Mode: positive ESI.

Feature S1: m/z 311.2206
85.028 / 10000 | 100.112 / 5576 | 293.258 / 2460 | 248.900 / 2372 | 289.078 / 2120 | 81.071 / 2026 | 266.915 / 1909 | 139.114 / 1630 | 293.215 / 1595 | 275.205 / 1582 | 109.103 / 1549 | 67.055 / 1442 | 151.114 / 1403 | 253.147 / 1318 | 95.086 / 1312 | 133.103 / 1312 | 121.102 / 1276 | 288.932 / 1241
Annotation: Best ion formula, uncertain: C18H31O4+. Elutes at 220 s.

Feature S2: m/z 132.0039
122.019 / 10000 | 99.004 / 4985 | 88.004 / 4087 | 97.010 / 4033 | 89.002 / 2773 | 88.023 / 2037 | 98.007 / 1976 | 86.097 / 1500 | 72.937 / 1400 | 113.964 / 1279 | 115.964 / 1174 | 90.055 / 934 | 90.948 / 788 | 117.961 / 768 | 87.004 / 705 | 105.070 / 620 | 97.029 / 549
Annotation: Unknown. Elutes at 199 s.

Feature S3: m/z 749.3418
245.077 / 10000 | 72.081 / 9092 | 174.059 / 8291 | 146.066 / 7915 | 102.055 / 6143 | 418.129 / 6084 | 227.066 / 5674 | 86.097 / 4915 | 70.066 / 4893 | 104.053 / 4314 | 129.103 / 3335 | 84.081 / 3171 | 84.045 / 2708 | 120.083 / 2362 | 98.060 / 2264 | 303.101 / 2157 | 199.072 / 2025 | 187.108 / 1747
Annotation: By mass alone: 102.055 C4H8NO2+, 86.097 C5H12N+, 84.081 C5H10N+, 84.045 C4H6NO+, 72.081 C4H10N+, 70.066 C4H8N+. Possible markers: 86.097 (leucine or isoleucine immonium), 84.081 (lysine or pipecolate immonium), 84.045 (glutamate or glutamine fragment). Elutes at 182 s.

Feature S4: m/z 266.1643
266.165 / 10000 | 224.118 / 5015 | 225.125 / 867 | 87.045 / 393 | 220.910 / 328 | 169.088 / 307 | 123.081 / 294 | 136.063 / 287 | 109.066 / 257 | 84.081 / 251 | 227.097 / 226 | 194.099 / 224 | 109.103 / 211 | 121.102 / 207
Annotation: Ion C17H20N3+, likely [M+H]+ of C17H19N3; structure open. Confidence 0.82. Elutes at 195 s.
Annotated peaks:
84.081: C5H10N+ (loss of C12H10N2)
121.102: C9H13+ (loss of C8H7N3)
224.118: C14H14N3+ (loss of C3H6)
225.125: C14H15N3+•
266.165: C17H20N3+ precursor

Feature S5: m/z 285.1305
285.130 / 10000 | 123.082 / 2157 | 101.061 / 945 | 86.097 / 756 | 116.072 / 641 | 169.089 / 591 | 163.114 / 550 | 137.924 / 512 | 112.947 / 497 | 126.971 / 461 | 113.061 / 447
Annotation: By mass alone: 113.061 C6H9O2+, 101.061 C5H9O2+. Elutes at 163 s.

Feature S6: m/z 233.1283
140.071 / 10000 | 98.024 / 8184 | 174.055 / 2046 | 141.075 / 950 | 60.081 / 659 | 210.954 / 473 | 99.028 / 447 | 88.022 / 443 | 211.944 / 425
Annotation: Tentative formulas, best first: C13H17N2O2+ (score 0.87, explains 61%). Top candidate: [M+H]+ of C13H16N2O2. Assuming C13H17N2O2+: assigned ions: 174.055 C10H8NO2+, 140.071 C7H10NO2+, 98.024 C4H4NO2+, 60.081 C3H10N+. Precursor loses C3H9N to 174.055. Elutes at 217 s.

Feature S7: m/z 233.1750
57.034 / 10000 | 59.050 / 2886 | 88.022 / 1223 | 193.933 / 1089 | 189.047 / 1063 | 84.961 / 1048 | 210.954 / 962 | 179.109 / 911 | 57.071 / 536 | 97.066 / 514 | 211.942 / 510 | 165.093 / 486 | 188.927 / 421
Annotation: Ion C12H25O4+, likely [M+H]+ of C12H24O4; structure open. Confidence 0.77. Elutes at 195 s.
Annotated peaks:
57.034: C3H5O+ (loss of C9H20O3)
57.071: C4H9+ (loss of C8H16O4)
59.050: C3H7O+ (loss of C9H18O3)
97.066: C6H9O+ (loss of C6H16O3)

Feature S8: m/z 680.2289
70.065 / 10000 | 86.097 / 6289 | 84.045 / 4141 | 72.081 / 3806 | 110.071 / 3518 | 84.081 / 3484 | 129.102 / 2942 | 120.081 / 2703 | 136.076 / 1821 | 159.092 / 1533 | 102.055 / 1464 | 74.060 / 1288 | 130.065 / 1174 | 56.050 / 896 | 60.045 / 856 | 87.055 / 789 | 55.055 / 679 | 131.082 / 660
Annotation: By mass alone: 159.092 C10H11N2+, 130.065 C9H8N+, 120.081 C8H10N+, 102.055 C4H8NO2+, 87.055 C3H7N2O+, 86.097 C5H12N+, 84.081 C5H10N+, 84.045 C4H6NO+, 74.060 C3H8NO+, 72.081 C4H10N+, 70.065 C4H8N+, 60.045 C2H6NO+, 56.050 C3H6N+, 55.055 C4H7+. Possible markers: 159.092 (tryptophan immonium), 120.081 (phenylalanine immonium), 86.097 (leucine or isoleucine immonium). Elutes at 227 s.

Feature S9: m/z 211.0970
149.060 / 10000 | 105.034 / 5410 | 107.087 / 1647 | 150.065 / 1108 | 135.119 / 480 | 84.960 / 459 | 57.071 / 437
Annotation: [M+H]+ of C11H14O4, probably 2-(2-Hydroxyethoxy)ethyl benzoate, O=C(OCCOCCO)c1ccccc1. Likely class: Benzene and substituted derivatives. Confidence 0.73. Elutes at 181 s.
Annotated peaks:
57.071: C4H9+ (loss of C7H6O4)
105.034: C7H5O+ benzoyl
107.087: C8H11+ (loss of C3H4O4)
149.060: C9H9O2+ (piece *CCOC(=O)c1ccccc1)
Possible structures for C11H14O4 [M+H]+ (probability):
2-(2-Hydroxyethoxy)ethyl benzoate, O=C(OCCOCCO)c1ccccc1: 73%
none of these: 27%

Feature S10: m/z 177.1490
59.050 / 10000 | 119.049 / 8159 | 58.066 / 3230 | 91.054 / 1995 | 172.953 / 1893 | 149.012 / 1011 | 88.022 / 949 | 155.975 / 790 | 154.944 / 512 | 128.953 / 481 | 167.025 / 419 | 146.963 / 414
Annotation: Ion C9H21O3+, likely [M+H]+ of C9H20O3; structure open. Much of the strong signal is not assigned to this ion. Elutes at 174 s.

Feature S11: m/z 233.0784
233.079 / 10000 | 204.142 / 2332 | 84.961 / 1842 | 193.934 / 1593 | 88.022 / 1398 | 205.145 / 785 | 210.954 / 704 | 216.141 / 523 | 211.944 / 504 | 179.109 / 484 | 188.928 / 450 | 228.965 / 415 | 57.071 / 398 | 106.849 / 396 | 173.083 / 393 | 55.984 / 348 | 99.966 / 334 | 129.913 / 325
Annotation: Ion formula C11H14NaO4+; adduct and structure open. Another ion of the same compound would help confirm this. Elutes at 180 s.

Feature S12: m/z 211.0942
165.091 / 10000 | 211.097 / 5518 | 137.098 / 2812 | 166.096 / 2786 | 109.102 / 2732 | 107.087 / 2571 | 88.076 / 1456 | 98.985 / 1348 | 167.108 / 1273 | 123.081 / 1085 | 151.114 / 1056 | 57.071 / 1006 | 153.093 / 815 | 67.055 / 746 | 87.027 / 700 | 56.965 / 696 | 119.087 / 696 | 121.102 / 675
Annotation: By mass alone: 109.102 C8H13+, 88.076 C4H10NO+, 67.055 C5H7+, 57.071 C4H9+. Elutes at 170 s.

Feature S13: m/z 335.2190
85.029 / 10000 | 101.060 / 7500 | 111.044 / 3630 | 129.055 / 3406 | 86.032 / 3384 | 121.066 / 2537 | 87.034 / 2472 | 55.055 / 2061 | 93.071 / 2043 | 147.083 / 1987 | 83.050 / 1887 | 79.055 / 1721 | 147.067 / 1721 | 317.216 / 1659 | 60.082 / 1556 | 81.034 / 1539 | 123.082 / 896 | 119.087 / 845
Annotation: Best ion formula, uncertain: C20H31O4+. Another ion of the same compound would help confirm this. Confidence 0.58. Elutes at 203 s.
Annotated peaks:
55.055: C4H7+
79.055: C6H7+
81.034: C5H5O+
83.050: C5H7O+
85.029: C4H5O2+
93.071: C7H9+
101.060: C5H9O2+
111.044: C6H7O2+
123.082: C8H11O+
129.055: C6H9O3+

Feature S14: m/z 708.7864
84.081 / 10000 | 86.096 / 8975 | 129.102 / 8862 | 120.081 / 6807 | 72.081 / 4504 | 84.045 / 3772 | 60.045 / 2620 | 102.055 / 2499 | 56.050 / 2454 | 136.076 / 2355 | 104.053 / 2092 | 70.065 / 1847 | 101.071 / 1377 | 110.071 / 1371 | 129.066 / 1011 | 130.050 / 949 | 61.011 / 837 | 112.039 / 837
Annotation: By mass alone: 130.050 C5H8NO3+, 120.081 C8H10N+, 112.039 C5H6NO2+, 102.055 C4H8NO2+, 101.071 C4H9N2O+, 86.096 C5H12N+, 84.081 C5H10N+, 84.045 C4H6NO+, 72.081 C4H10N+, 70.065 C4H8N+, 60.045 C2H6NO+, 56.050 C3H6N+. Possible markers: 120.081 (phenylalanine immonium), 86.096 (leucine or isoleucine immonium), 84.081 (lysine or pipecolate immonium). Elutes at 189 s.

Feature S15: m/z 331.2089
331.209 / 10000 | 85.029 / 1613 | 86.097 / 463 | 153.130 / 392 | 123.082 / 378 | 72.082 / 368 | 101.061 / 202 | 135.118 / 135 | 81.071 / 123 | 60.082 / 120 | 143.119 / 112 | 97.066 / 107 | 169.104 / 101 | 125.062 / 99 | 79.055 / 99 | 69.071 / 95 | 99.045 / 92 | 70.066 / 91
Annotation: By mass alone: 101.061 C5H9O2+, 99.045 C5H7O2+, 97.066 C6H9O+, 86.097 C5H12N+, 85.029 C4H5O2+, 81.071 C6H9+, 79.055 C6H7+, 72.082 C4H10N+, 70.066 C4H8N+, 69.071 C5H9+, 60.082 C3H10N+. Possible markers: 86.097 (leucine or isoleucine immonium), 85.029 (the acylcarnitine marker). Elutes at 175 s.

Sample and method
Organism or sample type: Mus musculus
MS platform: Q-Exactive
Preparation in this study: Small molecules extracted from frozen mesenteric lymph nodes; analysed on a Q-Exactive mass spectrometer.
Material: mesenteric lymph node
Genotype: LDLR knockout
Medium: high-fat diet
Dataset: Mouse Mesenteric Lymph Node Metabolites
MassIVE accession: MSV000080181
